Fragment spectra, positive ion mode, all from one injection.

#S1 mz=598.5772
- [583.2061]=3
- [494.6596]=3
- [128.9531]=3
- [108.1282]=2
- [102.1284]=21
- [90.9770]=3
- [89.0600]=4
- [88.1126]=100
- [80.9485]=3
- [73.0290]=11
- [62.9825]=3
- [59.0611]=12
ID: Tentative composition C37H76NO4+. RT 912 s.

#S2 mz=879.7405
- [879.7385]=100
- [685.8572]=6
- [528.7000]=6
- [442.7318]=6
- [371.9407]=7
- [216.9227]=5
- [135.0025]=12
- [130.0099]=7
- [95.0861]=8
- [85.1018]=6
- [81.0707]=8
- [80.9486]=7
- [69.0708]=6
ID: Tentative composition C55H100NaO6+. This scan alone may not settle the call. RT 915 s.

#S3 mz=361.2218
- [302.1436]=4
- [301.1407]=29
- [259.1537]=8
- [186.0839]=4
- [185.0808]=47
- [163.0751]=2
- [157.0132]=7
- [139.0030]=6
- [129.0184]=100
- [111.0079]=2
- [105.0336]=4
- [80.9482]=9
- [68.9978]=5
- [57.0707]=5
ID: Assigned ions: 259.1537 C13H23O5+, 185.0808 C9H13O4+, 157.0132 C6H5O5+, 129.0184 C5H5O4+. Likely Tributyl citrate, CCCCOC(=O)CC(O)(CC(=O)OCCCC)C(=O)OCCCC (C18H32O7, [M+H]+). Class: Carboxylic acids and derivatives. RT 922 s.
Ranked candidates for C18H32O7 [M+H]+: Tributyl citrate, CCCCOC(=O)CC(O)(CC(=O)OCCCC)C(=O)OCCCC 0.85; tris(2-methylpropyl) 2-hydroxypropane-1,2,3-tricarboxylate, CC(C)COC(=O)CC(O)(CC(=O)OCC(C)C)C(=O)OCC(C)C 0.04; none of these 0.11

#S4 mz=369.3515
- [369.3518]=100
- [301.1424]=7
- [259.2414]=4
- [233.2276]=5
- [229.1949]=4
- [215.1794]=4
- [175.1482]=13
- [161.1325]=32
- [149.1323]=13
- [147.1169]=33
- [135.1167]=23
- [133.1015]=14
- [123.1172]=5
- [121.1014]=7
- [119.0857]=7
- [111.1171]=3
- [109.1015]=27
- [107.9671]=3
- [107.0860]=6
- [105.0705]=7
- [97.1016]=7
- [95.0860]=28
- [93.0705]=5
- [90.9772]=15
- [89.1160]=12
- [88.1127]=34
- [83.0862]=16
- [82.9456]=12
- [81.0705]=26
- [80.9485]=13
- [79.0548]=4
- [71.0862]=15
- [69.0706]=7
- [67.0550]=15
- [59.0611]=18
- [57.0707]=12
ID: Fragments: 161.1325 C12H17+, 147.1169 C11H15+, 95.0860 C7H11+. Tentative composition C27H45+. Class: Steroids and steroid derivatives. RT 927 s.

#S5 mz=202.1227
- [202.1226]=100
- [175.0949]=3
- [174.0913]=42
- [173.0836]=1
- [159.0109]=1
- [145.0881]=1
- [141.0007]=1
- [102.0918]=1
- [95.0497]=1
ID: Losses from the precursor: C2H4 to 174.0913. Tentatively 6-ethoxy-2,4-dimethylquinoline, CCOc1ccc2nc(C)cc(C)c2c1 (C13H15NO, [M+H]+). RT 928 s.
Ranked candidates for C13H15NO [M+H]+: 6-ethoxy-2,4-dimethylquinoline, CCOc1ccc2nc(C)cc(C)c2c1 0.65; none of these 0.35

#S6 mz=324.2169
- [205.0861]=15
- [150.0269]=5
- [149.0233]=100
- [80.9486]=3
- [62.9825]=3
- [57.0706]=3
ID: Tentatively 2-O-(3-methylbutyl) 1-O-pentyl benzene-1,2-dicarboxylate, CCCCCOC(=O)c1ccccc1C(=O)OCCC(C)C or a related isomer (C18H26O4, [M+NH4]+). Class: Benzene and substituted derivatives. RT 930 s.

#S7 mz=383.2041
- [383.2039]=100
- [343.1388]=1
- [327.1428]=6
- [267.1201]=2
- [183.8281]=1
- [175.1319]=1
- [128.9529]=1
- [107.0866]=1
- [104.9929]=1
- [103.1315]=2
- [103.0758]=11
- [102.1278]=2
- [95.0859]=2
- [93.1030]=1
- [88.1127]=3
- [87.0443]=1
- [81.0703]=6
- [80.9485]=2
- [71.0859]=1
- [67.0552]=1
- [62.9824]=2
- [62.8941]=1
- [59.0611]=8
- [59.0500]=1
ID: Losses from the precursor: C4H8 to 327.1428. Peaks explained: 103.0758 C5H11O2+, 81.0703 C6H9+. Likely Tributyl citrate, CCCCOC(=O)CC(O)(CC(=O)OCCCC)C(=O)OCCCC (C18H32O7, [M+Na]+). RT 933 s.
Ranked candidates for C18H32O7 [M+Na]+: Tributyl citrate, CCCCOC(=O)CC(O)(CC(=O)OCCCC)C(=O)OCCCC 0.70; none of these 0.30

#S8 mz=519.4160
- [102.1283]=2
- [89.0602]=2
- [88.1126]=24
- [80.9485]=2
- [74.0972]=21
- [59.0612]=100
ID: Low-mass fragments fit 88.1126 C5H14N+, 74.0972 C4H12N+, 59.0612 C2H7N2+. Formula candidates: C31H55N2O4+ (score 0.37, explains 67%). RT 936 s.

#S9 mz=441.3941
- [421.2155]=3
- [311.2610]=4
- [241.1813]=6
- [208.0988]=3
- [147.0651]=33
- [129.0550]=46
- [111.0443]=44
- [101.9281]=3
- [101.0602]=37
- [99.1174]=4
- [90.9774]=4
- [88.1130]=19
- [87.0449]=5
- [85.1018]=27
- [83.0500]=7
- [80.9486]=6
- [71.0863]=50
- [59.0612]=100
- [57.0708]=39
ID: Peaks explained: 129.0550 C6H9O3+, 111.0443 C6H7O2+, 71.0863 C5H11+, 57.0708 C4H9+. Ion C27H53O4+, likely [M+H]+ of C27H52O4; structure open. RT 940 s.
Ranked candidates for C27H52O4 [M+H]+: CCCCCCCCCCCCCOC(=O)CCCCC(=O)OCCCCCCCC (in silico) 0.14; none of these 0.86

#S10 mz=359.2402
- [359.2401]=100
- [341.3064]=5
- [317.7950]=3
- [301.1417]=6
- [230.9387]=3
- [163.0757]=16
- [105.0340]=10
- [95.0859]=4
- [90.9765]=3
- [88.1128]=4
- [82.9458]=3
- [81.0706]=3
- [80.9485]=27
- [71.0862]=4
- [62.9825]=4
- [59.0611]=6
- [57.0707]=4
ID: Ion formula C17H36NaO6+; adduct and structure open. Another ion of the same compound would help confirm this. RT 940 s.

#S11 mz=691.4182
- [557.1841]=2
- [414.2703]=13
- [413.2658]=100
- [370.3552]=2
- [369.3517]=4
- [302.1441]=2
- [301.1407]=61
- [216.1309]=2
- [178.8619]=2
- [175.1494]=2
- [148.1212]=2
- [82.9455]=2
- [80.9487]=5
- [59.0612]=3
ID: Assigned ions: 413.2658 C24H38NaO4+, 301.1407 C16H22NaO4+. Ion C40H60NaO8+, likely [M+Na]+ of C40H60O8; structure open. RT 941 s.

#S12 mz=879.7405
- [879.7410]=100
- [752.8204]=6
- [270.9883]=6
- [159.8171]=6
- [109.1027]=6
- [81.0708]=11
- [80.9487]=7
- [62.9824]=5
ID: A weak lead: HexCer 46:4;O2, C52H95NO8, [M+NH4]+. RT 947 s.

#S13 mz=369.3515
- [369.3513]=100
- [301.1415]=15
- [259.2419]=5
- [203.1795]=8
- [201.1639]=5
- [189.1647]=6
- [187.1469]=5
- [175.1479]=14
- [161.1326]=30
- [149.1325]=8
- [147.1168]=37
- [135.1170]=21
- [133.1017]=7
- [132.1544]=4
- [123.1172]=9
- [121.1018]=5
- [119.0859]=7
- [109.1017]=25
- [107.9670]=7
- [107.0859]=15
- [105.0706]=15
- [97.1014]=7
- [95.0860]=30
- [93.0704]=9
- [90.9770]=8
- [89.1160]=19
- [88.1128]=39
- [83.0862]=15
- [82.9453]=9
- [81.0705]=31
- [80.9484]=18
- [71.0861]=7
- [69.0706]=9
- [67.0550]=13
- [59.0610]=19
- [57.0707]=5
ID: Tentative composition C27H45+. Class: Steroids and steroid derivatives. RT 949 s.

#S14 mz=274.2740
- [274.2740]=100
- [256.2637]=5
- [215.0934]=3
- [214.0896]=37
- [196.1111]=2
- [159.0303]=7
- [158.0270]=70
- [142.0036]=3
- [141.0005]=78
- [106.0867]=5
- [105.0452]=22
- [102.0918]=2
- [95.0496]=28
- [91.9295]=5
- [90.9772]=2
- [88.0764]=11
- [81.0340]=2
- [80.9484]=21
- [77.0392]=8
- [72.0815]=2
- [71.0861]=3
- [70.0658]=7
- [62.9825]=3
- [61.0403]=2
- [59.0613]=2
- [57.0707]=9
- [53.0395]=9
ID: Peaks explained: 57.0707 C4H9+, 53.0395 C4H5+. Ion formula C16H36NO2+; adduct and structure open. Some main peaks are unassigned, so the spectrum may be mixed. RT 953 s.

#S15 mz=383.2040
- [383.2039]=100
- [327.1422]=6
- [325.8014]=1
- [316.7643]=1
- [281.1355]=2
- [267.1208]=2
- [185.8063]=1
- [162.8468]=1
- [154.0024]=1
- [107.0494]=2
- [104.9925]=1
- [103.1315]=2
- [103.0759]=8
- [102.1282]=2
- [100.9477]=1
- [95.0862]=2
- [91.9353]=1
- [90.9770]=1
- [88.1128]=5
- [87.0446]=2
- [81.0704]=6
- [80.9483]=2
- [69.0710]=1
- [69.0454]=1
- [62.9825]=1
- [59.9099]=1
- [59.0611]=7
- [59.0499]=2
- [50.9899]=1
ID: Losses from the precursor: C4H8 to 327.1422. Fragment formulas: 327.1422 C14H24NaO7+, 103.0759 C5H11O2+, 81.0704 C6H9+, 59.0499 C3H7O+. Tentatively Tributyl citrate, CCCCOC(=O)CC(O)(CC(=O)OCCCC)C(=O)OCCCC (C18H32O7, [M+Na]+). RT 954 s.
Ranked candidates for C18H32O7 [M+Na]+: Tributyl citrate, CCCCOC(=O)CC(O)(CC(=O)OCCCC)C(=O)OCCCC 0.69; none of these 0.31

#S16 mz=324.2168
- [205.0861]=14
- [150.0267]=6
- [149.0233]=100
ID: Tentatively 2-O-(3-methylbutyl) 1-O-pentyl benzene-1,2-dicarboxylate, CCCCCOC(=O)c1ccccc1C(=O)OCCC(C)C or a related isomer (C18H26O4, [M+NH4]+). Class: Benzene and substituted derivatives. RT 959 s.

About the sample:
Organism: Homo sapiens
Study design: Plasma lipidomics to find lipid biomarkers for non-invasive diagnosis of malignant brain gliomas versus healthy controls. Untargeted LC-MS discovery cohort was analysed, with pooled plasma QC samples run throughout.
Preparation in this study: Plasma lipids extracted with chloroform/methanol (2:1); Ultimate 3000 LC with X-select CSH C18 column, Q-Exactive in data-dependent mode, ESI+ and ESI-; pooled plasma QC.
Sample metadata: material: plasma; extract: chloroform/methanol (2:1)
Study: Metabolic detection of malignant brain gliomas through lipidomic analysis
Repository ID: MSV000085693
